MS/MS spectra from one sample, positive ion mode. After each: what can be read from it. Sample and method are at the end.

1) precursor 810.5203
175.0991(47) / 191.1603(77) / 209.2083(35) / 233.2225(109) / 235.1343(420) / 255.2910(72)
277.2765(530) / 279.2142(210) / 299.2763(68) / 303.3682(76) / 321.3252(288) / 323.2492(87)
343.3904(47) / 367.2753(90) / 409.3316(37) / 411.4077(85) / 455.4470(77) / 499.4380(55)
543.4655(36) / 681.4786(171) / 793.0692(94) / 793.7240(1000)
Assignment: Ion formula C40H76NO15+; adduct and structure open. A better scan would help confirm this. Some main peaks are unassigned, so the spectrum may be mixed. RT = 14.9 min

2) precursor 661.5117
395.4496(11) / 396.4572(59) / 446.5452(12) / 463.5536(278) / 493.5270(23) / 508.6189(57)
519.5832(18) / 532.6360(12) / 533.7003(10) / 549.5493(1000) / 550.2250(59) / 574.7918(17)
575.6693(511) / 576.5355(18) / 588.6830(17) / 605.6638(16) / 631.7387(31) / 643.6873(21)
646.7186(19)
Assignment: Reads as inorganic or metal-containing ion. A better scan would help confirm this. RT = 15.0 min

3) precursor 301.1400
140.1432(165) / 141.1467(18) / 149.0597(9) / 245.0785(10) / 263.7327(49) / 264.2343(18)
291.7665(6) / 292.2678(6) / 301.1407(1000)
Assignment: Best ion formula, uncertain: C16H22NaO4+. This ion alone may not settle the call. RT = 15.0 min

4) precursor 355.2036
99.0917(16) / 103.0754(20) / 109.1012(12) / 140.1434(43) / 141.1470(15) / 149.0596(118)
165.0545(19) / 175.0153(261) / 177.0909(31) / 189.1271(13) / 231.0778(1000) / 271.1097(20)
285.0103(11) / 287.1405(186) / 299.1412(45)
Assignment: Best ion formula, uncertain: C19H32O4P+. RT = 15.1 min.
Annotated peaks: 175.0153 C6H8O4P+; 231.0778 C10H16O4P+; 287.1405 C14H24O4P+ loss of C5H8; 299.1412 C15H24O4P+ loss of C4H8

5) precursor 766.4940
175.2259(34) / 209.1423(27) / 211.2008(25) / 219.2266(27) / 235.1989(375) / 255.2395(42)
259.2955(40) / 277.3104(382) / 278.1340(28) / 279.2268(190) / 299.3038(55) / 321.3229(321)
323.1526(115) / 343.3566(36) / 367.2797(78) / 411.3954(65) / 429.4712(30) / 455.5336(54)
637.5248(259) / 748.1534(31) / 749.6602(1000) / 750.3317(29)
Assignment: Ion formula C38H72NO14+; adduct and structure open. A better scan would help confirm this. Some main peaks are unassigned, so the spectrum may be mixed. RT = 15.1 min

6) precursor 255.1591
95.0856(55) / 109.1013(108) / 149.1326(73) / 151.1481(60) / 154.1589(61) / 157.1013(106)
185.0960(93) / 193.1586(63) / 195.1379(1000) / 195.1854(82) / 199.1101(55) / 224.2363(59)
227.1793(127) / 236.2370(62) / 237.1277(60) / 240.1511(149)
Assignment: Best ion formula, uncertain: C14H23O4+. The call may need more than this one scan. RT = 15.1 min.
Annotated peaks: 95.0856 C7H11+; 109.1013 C8H13+; 149.1326 C11H17+; 151.1481 C11H19+; 157.1013 C12H13+ loss of C2H10O4; 185.0960 C13H13O+ loss of CH10O3; 193.1586 C13H21O+ loss of CH2O3; 195.1379 C12H19O2+ loss of C2H4O2

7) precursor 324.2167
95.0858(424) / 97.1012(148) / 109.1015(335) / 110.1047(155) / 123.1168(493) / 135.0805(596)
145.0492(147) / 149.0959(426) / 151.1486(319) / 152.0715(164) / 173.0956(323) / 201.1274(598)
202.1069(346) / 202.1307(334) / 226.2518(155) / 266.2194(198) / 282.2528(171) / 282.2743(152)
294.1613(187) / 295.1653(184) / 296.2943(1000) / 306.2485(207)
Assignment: Best ion formula, uncertain: C18H30NO4+. RT = 15.2 min.
Annotated peaks: 95.0858 C7H11+; 97.1012 C7H13+; 109.1015 C8H13+; 123.1168 C9H15+; 135.0805 C9H11O+; 145.0492 C6H9O4+; 149.0959 C10H13O+; 151.1486 C11H19+; 152.0715 C8H10NO2+; 173.0956 C12H13O+; 202.1069 C9H16NO4+

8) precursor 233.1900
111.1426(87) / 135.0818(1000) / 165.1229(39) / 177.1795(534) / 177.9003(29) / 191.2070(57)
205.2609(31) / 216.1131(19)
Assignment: Ion formula C16H25O+; adduct and structure open. A better scan would help confirm this. RT = 15.2 min

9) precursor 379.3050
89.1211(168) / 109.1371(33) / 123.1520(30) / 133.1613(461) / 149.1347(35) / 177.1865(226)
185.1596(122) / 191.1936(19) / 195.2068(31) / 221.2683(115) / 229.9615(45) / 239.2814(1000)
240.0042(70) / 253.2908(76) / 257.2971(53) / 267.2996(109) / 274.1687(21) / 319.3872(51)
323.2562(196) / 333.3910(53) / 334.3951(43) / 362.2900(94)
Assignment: Ion formula C20H43O6+; adduct and structure open. A better scan would help confirm this. RT = 15.3 min

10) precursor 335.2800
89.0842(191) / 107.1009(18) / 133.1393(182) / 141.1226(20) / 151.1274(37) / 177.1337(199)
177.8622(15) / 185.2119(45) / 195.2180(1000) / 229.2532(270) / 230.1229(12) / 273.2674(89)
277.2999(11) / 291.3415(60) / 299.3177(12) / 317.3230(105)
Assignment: Ion formula C18H39O5+; adduct and structure open. A better scan would help confirm this. RT = 15.3 min

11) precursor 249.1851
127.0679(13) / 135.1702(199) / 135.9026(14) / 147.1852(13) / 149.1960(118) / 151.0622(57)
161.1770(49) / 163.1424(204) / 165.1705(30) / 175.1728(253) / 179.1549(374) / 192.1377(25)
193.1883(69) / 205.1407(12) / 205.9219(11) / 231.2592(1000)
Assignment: Ion formula C16H25O2+; adduct and structure open. A better scan would help confirm this. Some main peaks are unassigned, so the spectrum may be mixed. RT = 15.4 min

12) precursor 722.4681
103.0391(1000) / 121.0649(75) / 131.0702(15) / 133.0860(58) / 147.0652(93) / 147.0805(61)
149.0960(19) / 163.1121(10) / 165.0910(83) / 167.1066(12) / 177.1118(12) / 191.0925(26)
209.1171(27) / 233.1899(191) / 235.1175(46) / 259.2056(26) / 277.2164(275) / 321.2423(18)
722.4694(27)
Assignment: [M+NH4]+ of C36H64O13; best candidate, uncertain: CC(C)(C)CC(C)(C)c1ccc(OCCOCCOCCOCCOCCOCCOCCOCCOCCOCCOCC(=O)O)cc1. RT = 15.4 min.
Annotated peaks: 103.0391 C4H7O3+; 121.0649 C8H9O+; 133.0860 C6H13O3+; 147.0652 C6H11O4+; 147.0805 C10H11O+; 165.0910 C10H13O2+; 233.1899 C16H25O+; 235.1175 C10H19O6+; 277.2164 C18H29O2+; 722.4694 C36H68NO13+ (precursor)
Candidates for C36H64O13 [M+NH4]+, with the chance of each: CC(C)(C)CC(C)(C)c1ccc(OCCOCCOCCOCCOCCOCCOCCOCCOCCOCCOCC(=O)O)cc1: 0.54; CCCCCCCCc1ccc(OCCOCCOCCOCCOCCOCCOCCOCCOCCOCCOCC(=O)O)cc1: 0.14; something else: 0.32

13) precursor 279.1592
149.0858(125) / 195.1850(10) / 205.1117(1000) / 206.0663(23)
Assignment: Ion formula C16H23O4+; adduct and structure open. A better scan would help confirm this. Some main peaks are unassigned, so the spectrum may be mixed. RT = 15.4 min

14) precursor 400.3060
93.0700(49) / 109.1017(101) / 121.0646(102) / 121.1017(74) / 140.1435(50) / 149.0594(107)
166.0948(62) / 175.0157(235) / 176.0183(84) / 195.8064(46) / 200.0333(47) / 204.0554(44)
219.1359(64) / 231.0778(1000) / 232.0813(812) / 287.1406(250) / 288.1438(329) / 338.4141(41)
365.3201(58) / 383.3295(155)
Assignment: Best ion formula, uncertain: C22H42NO5+. A better scan would help confirm this. Some main peaks are unassigned, so the spectrum may be mixed. RT = 15.4 min

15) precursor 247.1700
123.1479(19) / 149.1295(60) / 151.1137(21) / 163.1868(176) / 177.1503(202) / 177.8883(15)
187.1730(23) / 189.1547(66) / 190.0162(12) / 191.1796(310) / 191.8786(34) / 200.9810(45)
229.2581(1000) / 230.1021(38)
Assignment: Ion formula C16H23O2+; adduct and structure open. A better scan would help confirm this. Some main peaks are unassigned, so the spectrum may be mixed. RT = 15.5 min

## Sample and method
Sample origin: Homo sapiens
Instrument: LTQ Orbitrap Velos
Preparation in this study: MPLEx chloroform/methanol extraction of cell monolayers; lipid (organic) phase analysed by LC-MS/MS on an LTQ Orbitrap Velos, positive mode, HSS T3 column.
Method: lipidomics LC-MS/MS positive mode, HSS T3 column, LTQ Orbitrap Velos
Time: 48 h
Material: primary human airway epithelial cells
Treatment: icMERS-CoV infection
Study: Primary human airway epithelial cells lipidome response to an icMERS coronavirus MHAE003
